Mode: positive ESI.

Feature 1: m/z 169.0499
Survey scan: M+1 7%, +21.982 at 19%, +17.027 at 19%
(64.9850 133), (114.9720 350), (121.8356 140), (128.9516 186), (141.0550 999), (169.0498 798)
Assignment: Neutral losses: CO to 141.0550. Best ion formula, uncertain: C8H9O4+. Observed at 192 s. CE 30.
Structure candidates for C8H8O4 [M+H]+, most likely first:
3-methoxy-6-methylcyclohex-5-ene-1,2,4-trione, COC1C(=O)C=C(C)C(=O)C1=O: 7%
Citreopyrone C, COc1cc(=O)oc(C=O)c1C: 4%
other: 89%

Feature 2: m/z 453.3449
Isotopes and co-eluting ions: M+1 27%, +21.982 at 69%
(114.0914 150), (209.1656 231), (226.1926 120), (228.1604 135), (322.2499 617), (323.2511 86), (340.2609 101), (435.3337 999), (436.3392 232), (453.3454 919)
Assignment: Neutral losses: H2O to 435.3337. Fragment formulas: 435.3337 C24H43N4O3+, 322.2499 C18H32N3O2+, 228.1604 C12H22NO3+, 226.1926 C12H24N3O+, 209.1656 C12H21N2O+, 114.0914 C6H12NO+. Tentatively O=C1CCCCCNC(=O)CCCCCNC(=O)CCCCCNC(=O)CCCCCN1 (C24H44N4O4, [M+H]+). Observed at 235 s. CE 30.
Structure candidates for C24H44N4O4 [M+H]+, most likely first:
O=C1CCCCCNC(=O)CCCCCNC(=O)CCCCCNC(=O)CCCCCN1: 65%
other: 35%

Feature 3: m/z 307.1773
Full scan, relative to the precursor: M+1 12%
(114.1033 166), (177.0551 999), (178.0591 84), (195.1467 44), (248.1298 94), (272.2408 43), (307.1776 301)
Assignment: Main product ions: 177.0551 C10H9O3+, 114.1033 C5H12N3+. Ion C15H23N4O3+, likely [M+H]+ of C15H22N4O3; structure open. Likely class: Cinnamic acids and derivatives. Observed at 212 s. CE 30.
Structure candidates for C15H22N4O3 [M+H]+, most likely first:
Feruloyl agmatine, COc1cc(C=CC(=O)NCCCCNC(=N)N)ccc1O: 30%
other: 70%

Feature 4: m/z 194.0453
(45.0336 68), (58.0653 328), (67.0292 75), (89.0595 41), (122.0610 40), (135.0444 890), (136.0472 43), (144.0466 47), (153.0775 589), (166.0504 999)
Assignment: Neutral losses: CO to 166.0504. Peaks explained: 166.0504 C8H8NO3+, 135.0444 C8H7O2+, 122.0610 C7H8NO+. Best ion formula, uncertain: C9H8NO4+. The spectrum may be mixed. Observed at 241 s. CE 30.

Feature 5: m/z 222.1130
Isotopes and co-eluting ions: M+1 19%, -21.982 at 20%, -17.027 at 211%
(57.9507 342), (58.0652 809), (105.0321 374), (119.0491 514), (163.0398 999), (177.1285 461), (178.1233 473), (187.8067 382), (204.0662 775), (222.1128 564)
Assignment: Neutral losses: CO2 to 178.1233, C3H9N to 163.0398. Peaks explained: 178.1233 C11H16NO+, 163.0398 C9H7O3+, 119.0491 C8H7O+, 58.0652 C3H8N+. Best ion formula, uncertain: C12H16NO3+. Observed at 277 s. CE 30.

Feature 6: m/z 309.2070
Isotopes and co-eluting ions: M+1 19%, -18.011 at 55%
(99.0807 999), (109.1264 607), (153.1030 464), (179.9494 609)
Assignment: Best ion formula, uncertain: C18H29O4+. A better scan would help confirm this. Observed at 266 s. CE 30.

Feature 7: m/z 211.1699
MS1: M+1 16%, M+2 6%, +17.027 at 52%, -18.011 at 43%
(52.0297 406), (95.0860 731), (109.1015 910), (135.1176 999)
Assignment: Fragments: 135.1176 C10H15+, 109.1015 C8H13+, 95.0860 C7H11+. Ion C13H23O2+, likely [M+H]+ of C13H22O2; structure open. Observed at 255 s. CE 30.
Structure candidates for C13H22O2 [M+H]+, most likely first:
Bornyl propanoate, CCC(=O)OC1CC2CCC1(C)C2(C)C: 22%
prop-2-enyl 3,7-dimethyloct-6-enoate, C=CCOC(=O)CC(C)CCC=C(C)C: 4%
(4,7,7-trimethyl-2-bicyclo[2.2.1]heptanyl)methyl acetate, CC(=O)OCC1CC2(C)CCC1C2(C)C: 3%
other: 71%

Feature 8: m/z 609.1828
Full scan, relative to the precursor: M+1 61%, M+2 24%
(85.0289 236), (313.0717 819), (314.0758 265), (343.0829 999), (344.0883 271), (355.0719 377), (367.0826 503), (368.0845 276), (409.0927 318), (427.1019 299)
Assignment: Assigned ions: 367.0826 C20H15O7+, 355.0719 C8H19O15+, 343.0829 C18H15O7+, 313.0717 C17H13O6+. Tentatively COc1cc(-c2cc(=O)c3c(O)c(C4OC(CO)C(O)C(O)C4OC4OC(C)C(O)C(O)C4O)c(O)cc3o2)ccc1O or a related isomer (C28H32O15, [M+H]+). Likely class: Flavonoids. Observed at 236 s. CE 30.
Structure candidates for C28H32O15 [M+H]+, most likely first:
COc1cc(-c2cc(=O)c3c(O)c(C4OC(CO)C(O)C(O)C4OC4OC(C)C(O)C(O)C4O)c(O)cc3o2)ccc1O: 8%
COc1ccc(-c2cc(=O)c3c(O)c(C4OC(CO)C(O)C(O)C4OC4OC(C)C(O)C(O)C4O)c(O)cc3o2)cc1O (in silico): 5%
COc1cc2oc(-c3ccc(O)c(O)c3)cc(=O)c2c(O)c1C1OC(CO)C(O)C(O)C1OC1OC(C)C(O)C(O)C1O: 3%
other: 84%

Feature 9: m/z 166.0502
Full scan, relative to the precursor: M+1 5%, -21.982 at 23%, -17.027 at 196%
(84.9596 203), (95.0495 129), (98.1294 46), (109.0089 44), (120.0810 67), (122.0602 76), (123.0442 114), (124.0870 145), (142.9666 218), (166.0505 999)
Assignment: Neutral losses: HNCO to 123.0442, CO2 to 122.0602. Ion formula C8H8NO3+; adduct and structure open. A better scan would help confirm this. Observed at 240 s. CE 30.

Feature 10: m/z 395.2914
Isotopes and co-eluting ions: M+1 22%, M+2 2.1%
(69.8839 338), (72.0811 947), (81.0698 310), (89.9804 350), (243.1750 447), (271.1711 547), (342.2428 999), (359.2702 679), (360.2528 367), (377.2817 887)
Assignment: Neutral losses: H2O to 377.2817, 2 H2O to 359.2702. Main product ions: 377.2817 C22H37N2O3+, 359.2702 C22H35N2O2+, 342.2428 C22H32NO2+, 81.0698 C6H9+, 72.0811 C4H10N+. Ion C22H39N2O4+, likely [M+H]+ of C22H38N2O4; structure open. Observed at 251 s. CE 30.

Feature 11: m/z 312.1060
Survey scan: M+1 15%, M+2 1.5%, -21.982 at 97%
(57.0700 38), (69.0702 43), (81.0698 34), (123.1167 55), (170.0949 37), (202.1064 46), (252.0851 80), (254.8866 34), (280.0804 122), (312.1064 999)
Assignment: Neutral losses: CH4O to 280.0804, C2H4O2 to 252.0851. Ranked ion formulas (unconfirmed): C12H19NNaO7+ 0.60. The first would be C12H19NO7 as [M+Na]+. Assuming C12H19NNaO7+: main product ions: 280.0804 C11H15NNaO6+, 252.0851 C10H15NNaO5+, 170.0949 C10H13NNa+, 123.1167 C9H15+, 69.0702 C5H9+, 57.0700 C4H9+. Observed at 262 s. CE 30.

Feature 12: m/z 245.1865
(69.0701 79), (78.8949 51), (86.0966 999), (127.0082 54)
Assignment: Ion C12H25N2O3+, likely [M+H]+ of C12H24N2O3; structure open. Likely class: Carboxylic acids and derivatives. The spectrum may be mixed. Observed at 212 s. CE 30.
Structure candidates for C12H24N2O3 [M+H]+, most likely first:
H-Leu-Ile-OH, CCC(C)C(NC(=O)C(N)CC(C)C)C(=O)O: 14%
Leucylleucine, CC(C)CC(N)C(=O)NC(CC(C)C)C(=O)O: 10%
other: 76%

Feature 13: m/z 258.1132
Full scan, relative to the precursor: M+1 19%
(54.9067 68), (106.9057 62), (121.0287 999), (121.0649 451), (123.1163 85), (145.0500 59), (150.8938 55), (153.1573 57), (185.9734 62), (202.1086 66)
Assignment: Ranked ion formulas (unconfirmed): C15H16NO3+ 0.88. The first would be C15H15NO3 as [M+H]+. Assuming C15H16NO3+: fragment formulas: 121.0649 C8H9O+, 121.0287 C7H5O2+. Observed at 257 s. CE 30.

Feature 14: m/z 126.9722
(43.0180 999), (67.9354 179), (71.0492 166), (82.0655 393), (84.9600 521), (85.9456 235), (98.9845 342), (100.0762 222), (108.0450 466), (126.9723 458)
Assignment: Likely inorganic or metal-containing ion. The spectrum may be mixed. Observed at 277 s. CE 30.

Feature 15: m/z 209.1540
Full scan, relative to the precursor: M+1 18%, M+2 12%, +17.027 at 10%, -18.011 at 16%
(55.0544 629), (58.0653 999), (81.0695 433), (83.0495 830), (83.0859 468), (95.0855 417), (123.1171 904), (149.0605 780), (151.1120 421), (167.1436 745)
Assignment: Neutral losses: C2H2O to 167.1436. Peaks explained: 167.1436 C11H19O+, 123.1171 C9H15+, 83.0495 C5H7O+, 55.0544 C4H7+. Ion formula C13H21O2+; adduct and structure open. Observed at 220 s. CE 30.
Structure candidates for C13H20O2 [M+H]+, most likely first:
CC(=O)C=CC12OC1(C)CCCC2(C)C: 28%
C=CCOC(=O)C1C(C=C(C)C)C1(C)C: 6%
1-(2,4,4-trimethylcyclohex-2-en-1-yl)butane-1,3-dione, CC(=O)CC(=O)C1CCC(C)(C)C=C1C: 5%
other: 61%

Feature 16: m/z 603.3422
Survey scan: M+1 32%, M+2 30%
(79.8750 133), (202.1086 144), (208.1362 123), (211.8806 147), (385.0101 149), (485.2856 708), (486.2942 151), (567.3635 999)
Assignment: Ranked ion formulas (unconfirmed): C39H49ClFO2+ 0.16. Observed at 226 s. CE 30.

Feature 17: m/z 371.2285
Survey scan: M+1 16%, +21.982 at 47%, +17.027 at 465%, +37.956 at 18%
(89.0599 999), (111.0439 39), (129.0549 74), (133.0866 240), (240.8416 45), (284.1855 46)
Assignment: Peaks explained: 133.0866 C6H13O3+, 129.0549 C6H9O3+, 89.0599 C4H9O2+. Likely Octaethylene glycol, OCCOCCOCCOCCOCCOCCOCCOCCO (C16H34O9, [M+H]+). Likely class: Organooxygen compounds. Observed at 217 s. CE 30.
Structure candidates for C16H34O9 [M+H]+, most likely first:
Octaethylene glycol, OCCOCCOCCOCCOCCOCCOCCOCCO: 78%
other: 22%

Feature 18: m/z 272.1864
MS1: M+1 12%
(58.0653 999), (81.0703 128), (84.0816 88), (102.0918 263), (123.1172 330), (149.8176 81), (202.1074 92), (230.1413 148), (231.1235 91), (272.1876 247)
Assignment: Peaks explained: 123.1172 C9H15+, 102.0918 C5H12NO+, 58.0653 C3H8N+. Ion C14H26NO4+, likely [M+H]+ of C14H25NO4; structure open. Observed at 213 s. CE 30.
Structure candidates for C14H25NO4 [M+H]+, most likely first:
CC1(C)CC(OC(=O)CCCC(=O)O)CC(C)(C)N1: 6%
COC(=O)CCC(=O)OC1CC(C)(C)NC(C)(C)C1: 6%
other: 88%

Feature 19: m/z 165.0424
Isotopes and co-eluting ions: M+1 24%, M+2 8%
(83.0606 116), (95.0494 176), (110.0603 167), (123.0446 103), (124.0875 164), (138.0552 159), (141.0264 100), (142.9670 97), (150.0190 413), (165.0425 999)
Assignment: By mass alone: 123.0446 C7H7O2+, 95.0494 C6H7O+, 83.0606 C4H7N2+. Observed at 266 s. CE 30.

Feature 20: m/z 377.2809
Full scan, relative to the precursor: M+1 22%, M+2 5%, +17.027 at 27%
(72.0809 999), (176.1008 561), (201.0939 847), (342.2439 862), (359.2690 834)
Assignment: Neutral losses: H2O + NH3 to 342.2439. Ion formula C22H37N2O3+; adduct and structure open. Observed at 282 s. CE 30.

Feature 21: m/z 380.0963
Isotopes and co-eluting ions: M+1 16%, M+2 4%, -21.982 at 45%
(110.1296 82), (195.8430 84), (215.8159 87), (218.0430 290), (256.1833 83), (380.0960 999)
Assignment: Neutral losses: C6H10O5 to 218.0430. Best ion formula, uncertain: C15H19NNaO9+. A better scan would help confirm this. Observed at 215 s. CE 30.

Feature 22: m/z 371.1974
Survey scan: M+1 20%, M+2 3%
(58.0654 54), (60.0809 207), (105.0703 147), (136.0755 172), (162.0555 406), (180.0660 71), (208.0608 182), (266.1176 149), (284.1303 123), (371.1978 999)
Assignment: Ranked ion formulas (unconfirmed): C21H27N2O4+ 0.64. The first would be C21H26N2O4 as [M+H]+. Assuming C21H27N2O4+: assigned ions: 208.0608 C10H10NO4+, 162.0555 C9H8NO2+, 60.0809 C3H10N+. Observed at 221 s. CE 30.

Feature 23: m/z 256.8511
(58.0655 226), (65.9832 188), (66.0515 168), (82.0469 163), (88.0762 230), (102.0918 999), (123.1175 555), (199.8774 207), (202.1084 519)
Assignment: Unknown. The spectrum may be mixed. Observed at 215 s. CE 30.

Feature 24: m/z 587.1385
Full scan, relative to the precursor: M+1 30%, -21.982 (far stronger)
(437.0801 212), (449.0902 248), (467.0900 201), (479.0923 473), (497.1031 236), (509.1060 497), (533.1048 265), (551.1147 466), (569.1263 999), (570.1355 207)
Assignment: Fragments: 509.1060 C24H22NaO11+, 449.0902 C15H22NaO14+. Tentatively Schaftoside, O=c1cc(-c2ccc(O)cc2)oc2c(C3OCC(O)C(O)C3O)c(O)c(C3OC(CO)C(O)C(O)C3O)c(O)c12 (C26H28O14, [M+Na]+). Observed at 224 s. CE 30.

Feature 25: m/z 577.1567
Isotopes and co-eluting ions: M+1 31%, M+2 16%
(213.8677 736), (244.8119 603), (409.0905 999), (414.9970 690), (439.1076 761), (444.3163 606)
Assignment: Best ion formula, uncertain: C27H29O14+. Much of the strong signal is not assigned to this ion. Observed at 246 s. CE 30.

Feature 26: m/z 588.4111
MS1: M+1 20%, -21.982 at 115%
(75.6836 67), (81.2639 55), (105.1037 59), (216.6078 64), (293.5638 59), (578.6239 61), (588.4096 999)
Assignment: Best ion formula, uncertain: C30H55N5NaO5+. This ion alone may not settle the call. Observed at 243 s. CE 30.

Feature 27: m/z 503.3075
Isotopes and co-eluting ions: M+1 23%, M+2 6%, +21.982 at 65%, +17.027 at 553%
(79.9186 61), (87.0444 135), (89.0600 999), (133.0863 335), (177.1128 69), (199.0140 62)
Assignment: Main product ions: 177.1128 C8H17O4+, 133.0863 C6H13O3+, 89.0600 C4H9O2+, 87.0444 C4H7O2+. Likely undecaethylene glycol, OCCOCCOCCOCCOCCOCCOCCOCCOCCOCCOCCO (C22H46O12, [M+H]+). Likely class: Organooxygen compounds. Observed at 233 s. CE 30.
Structure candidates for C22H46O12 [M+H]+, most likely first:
undecaethylene glycol, OCCOCCOCCOCCOCCOCCOCCOCCOCCOCCOCCO: 86%
other: 14%

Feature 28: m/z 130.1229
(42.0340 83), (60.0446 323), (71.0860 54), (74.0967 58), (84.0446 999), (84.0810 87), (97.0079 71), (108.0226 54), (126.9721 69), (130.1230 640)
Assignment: Main product ions: 84.0810 C5H10N+, 74.0967 C4H12N+, 60.0446 C2H6NO+, 42.0340 C2H4N+. Ion C7H16NO+, likely [M+H]+ of C7H15NO; structure open. The spectrum may be mixed. Observed at 262 s. CE 30.

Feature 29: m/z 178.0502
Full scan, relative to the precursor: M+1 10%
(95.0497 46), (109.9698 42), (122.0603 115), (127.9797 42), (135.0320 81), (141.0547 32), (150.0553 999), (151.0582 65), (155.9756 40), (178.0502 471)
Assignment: Neutral losses: CO to 150.0553. Fragment formulas: 150.0553 C8H8NO2+, 122.0603 C7H8NO+, 95.0497 C6H7O+. Ion C9H8NO3+, likely [M+H]+ of C9H7NO3; structure open. Observed at 214 s. CE 30.
Structure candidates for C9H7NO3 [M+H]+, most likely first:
5-Methoxyisatin, COc1ccc2c(c1)C(=O)C(=O)N2: 18%
other: 82%

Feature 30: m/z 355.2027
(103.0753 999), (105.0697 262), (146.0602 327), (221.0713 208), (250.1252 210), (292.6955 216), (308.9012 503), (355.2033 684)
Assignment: Fragment formulas: 146.0602 C9H8NO+, 105.0697 C8H9+, 103.0753 C5H11O2+. Best ion formula, uncertain: C21H27N2O3+. The spectrum may be mixed. Observed at 247 s. CE 30.
Structure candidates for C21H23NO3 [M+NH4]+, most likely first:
CCC=CCC1C(=O)CCC1CC(=O)Oc1cccc2cccnc12: 20%
other: 80%

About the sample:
Instrument: Thermo Orbitrap Exploris 120
Strain: isolate DR1
Method: positive ion mode
Material: sterilized milk culture
Group: thermophile
Treatment: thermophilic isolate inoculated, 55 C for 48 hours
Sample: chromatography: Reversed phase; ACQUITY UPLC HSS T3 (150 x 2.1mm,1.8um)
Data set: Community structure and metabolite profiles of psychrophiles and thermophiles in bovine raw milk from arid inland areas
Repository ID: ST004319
